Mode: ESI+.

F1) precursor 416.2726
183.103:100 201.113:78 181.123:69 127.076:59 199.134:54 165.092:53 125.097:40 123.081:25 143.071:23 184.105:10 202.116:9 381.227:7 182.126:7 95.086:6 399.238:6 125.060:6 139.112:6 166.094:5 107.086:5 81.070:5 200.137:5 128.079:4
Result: Low-mass fragments fit 107.086 C8H11+, 95.086 C7H11+, 81.070 C6H9+. No formula scored well. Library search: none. tR 506 s.

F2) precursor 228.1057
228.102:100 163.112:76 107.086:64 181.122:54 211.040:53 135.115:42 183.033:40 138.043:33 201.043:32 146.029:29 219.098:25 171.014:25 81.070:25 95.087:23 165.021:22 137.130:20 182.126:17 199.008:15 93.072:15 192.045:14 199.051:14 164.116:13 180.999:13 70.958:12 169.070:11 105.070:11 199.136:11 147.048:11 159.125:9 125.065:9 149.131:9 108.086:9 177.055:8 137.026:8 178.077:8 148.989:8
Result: Low-mass fragments fit 107.086 C8H11+, 95.087 C7H11+, 81.070 C6H9+. Ranked ion formulas (unconfirmed): C11H18NO2S+, score 0.09. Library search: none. tR 508 s.

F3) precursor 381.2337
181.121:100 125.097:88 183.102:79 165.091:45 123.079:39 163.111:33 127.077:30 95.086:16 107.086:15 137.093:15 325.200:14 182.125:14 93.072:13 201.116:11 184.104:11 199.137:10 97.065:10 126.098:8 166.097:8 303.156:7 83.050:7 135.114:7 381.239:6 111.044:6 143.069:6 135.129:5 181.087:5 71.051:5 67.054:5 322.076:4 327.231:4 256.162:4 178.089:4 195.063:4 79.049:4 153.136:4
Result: Low-mass fragments fit 127.077 C7H11O2+, 125.097 C8H13O+, 107.086 C8H11+, 95.086 C7H11+, 83.050 C5H7O+. No formula scored well. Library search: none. tR 509 s.

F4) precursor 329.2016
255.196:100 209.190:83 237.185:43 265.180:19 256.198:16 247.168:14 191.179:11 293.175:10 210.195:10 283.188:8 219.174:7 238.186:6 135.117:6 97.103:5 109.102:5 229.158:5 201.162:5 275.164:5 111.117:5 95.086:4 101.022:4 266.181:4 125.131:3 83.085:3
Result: Low-mass fragments fit 135.117 C10H15+, 109.102 C8H13+. No formula scored well. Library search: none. tR 523 s.

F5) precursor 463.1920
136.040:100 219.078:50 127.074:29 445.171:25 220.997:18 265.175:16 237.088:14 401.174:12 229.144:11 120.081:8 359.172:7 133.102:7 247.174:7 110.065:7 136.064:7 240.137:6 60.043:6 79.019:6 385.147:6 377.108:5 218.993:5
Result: Low-mass fragments fit 133.102 C10H13+, 79.019 C5H3O+. No formula scored well. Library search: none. tR 524 s.

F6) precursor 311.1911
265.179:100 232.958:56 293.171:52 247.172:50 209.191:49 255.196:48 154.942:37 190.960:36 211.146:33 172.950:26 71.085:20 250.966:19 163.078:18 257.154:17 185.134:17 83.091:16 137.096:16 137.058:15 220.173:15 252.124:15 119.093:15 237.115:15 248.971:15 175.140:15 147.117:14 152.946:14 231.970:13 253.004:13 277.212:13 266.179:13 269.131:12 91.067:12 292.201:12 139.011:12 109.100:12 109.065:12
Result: Low-mass fragments fit 147.117 C11H15+, 71.085 C5H11+. No formula scored well. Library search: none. tR 525 s.

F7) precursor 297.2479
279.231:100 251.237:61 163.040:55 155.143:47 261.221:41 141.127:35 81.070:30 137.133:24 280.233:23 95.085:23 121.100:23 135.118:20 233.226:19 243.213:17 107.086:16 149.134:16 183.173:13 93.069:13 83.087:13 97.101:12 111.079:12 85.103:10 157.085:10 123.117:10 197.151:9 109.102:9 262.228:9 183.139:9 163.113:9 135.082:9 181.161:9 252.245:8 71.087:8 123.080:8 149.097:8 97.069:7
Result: Precursor loses 3 H2O to 243.213. Low-mass fragments fit 97.101 C7H13+, 85.103 C6H13+, 83.087 C6H11+, 81.070 C6H9+. No formula scored well. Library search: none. tR 528 s.

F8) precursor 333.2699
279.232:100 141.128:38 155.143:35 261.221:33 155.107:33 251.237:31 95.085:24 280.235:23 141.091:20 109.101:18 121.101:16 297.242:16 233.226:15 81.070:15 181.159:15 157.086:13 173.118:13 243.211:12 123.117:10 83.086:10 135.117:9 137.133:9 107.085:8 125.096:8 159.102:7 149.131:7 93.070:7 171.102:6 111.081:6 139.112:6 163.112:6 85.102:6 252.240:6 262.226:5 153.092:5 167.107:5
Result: Low-mass fragments fit 121.101 C9H13+, 95.085 C7H11+, 93.070 C7H9+, 85.102 C6H13+, 83.086 C6H11+, 81.070 C6H9+. No formula scored well. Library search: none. tR 528 s.

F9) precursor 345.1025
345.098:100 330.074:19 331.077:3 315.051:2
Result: Tentative composition C18H17O7+. tR 531 s.
Peak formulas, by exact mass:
  345.098 = precursor
  315.051 = C16H11O7+
Ranked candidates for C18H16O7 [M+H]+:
  Cirsilineol, COc1cc(-c2cc(=O)c3c(O)c(OC)c(OC)cc3o2)ccc1O 12%
  Eupatorin, COc1ccc(-c2cc(=O)c3c(O)c(OC)c(OC)cc3o2)cc1O 7%
  Ayanin, COc1cc(O)c2c(=O)c(OC)c(-c3ccc(OC)c(O)c3)oc2c1 6%
  Eupatilin, COc1ccc(-c2cc(=O)c3c(O)c(OC)c(O)cc3o2)cc1OC 4%
  Pachypodol, COc1cc(O)c2c(=O)c(OC)c(-c3ccc(O)c(OC)c3)oc2c1 4%
  something else 67%

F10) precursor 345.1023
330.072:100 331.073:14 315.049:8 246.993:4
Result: Tentative composition C18H17O7+. tR 539 s.
Peak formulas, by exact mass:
  315.049 = C16H11O7+
Ranked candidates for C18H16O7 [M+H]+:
  Cirsilineol, COc1cc(-c2cc(=O)c3c(O)c(OC)c(OC)cc3o2)ccc1O 12%
  Eupatorin, COc1ccc(-c2cc(=O)c3c(O)c(OC)c(OC)cc3o2)cc1O 7%
  Ayanin, COc1cc(O)c2c(=O)c(OC)c(-c3ccc(OC)c(O)c3)oc2c1 6%
  Eupatilin, COc1ccc(-c2cc(=O)c3c(O)c(OC)c(O)cc3o2)cc1OC 4%
  Pachypodol, COc1cc(O)c2c(=O)c(OC)c(-c3ccc(O)c(OC)c3)oc2c1 4%
  something else 67%

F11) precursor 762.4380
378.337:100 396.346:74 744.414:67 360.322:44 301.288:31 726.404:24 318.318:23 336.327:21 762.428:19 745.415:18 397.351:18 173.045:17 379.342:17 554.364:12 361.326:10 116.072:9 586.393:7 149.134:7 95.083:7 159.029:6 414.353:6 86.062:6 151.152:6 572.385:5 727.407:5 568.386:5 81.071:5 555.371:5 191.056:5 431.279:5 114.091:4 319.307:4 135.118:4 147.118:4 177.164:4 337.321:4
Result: Low-mass fragments fit 149.134 C11H17+, 116.072 C5H10NO2+, 81.071 C6H9+. No formula scored well. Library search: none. tR 540 s.

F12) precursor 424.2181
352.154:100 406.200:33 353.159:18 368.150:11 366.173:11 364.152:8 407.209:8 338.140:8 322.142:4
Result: Likely formula C25H29NO5 ([M+H]+, ion C25H30NO5+). Class: Quinolines and derivatives. tR 545 s.
Peak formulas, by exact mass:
  406.200 = C25H28NO4+
  368.150 = C21H22NO5+
  366.173 = C22H24NO4+
  352.154 = C21H22NO4+
  338.140 = C20H20NO4+

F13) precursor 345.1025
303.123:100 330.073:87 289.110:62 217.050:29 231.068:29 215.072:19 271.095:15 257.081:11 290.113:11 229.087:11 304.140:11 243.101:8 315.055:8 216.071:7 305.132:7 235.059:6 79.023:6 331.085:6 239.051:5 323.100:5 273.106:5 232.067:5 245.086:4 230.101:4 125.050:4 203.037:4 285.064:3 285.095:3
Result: Likely formula C18H16O7 ([M+H]+, ion C18H17O7+). Class: Flavonoids. tR 545 s.
Peak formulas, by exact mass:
  289.110 = C16H17O5+
  271.095 = C16H15O4+
  257.081 = C15H13O4+
  243.101 = C15H15O3+
  235.059 = C12H11O5+
  229.087 = C14H13O3+
  217.050 = C12H9O4+
  215.072 = C13H11O3+

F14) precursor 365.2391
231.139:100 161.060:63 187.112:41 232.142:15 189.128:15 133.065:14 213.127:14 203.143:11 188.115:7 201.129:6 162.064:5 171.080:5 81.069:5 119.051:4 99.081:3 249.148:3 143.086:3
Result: Ranked ion formulas (unconfirmed): C19H33N4OS+, score 0.11. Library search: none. tR 555 s.

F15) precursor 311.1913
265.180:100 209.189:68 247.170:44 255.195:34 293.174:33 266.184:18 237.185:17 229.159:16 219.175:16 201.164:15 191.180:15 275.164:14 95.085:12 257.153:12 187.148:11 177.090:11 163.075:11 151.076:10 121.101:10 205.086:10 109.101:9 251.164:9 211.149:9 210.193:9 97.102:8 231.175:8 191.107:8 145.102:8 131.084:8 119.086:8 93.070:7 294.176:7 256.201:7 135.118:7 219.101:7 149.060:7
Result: Low-mass fragments fit 145.102 C11H13+, 135.118 C10H15+, 119.086 C9H11+, 97.102 C7H13+, 93.070 C7H9+. No formula scored well. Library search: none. tR 565 s.

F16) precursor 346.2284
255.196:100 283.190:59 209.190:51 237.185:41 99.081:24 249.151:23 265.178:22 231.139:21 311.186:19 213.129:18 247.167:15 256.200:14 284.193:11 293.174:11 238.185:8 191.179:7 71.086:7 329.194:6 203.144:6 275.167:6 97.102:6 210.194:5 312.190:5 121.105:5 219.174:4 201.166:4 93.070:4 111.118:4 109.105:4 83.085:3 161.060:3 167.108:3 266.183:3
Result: Low-mass fragments fit 97.102 C7H13+, 71.086 C5H11+. No formula scored well. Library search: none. tR 566 s.

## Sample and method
Acquired on: Maxis II HD Bruker q-TOF
Preparation in this study: Natural product library plate 15 injected at 5 or 10 uL; Bruker Maxis II HD q-TOF, data-dependent MS/MS with varied filtering windows.
Sample: method: filtering window 3 Da; material: NIH natural products library plate 15
Study: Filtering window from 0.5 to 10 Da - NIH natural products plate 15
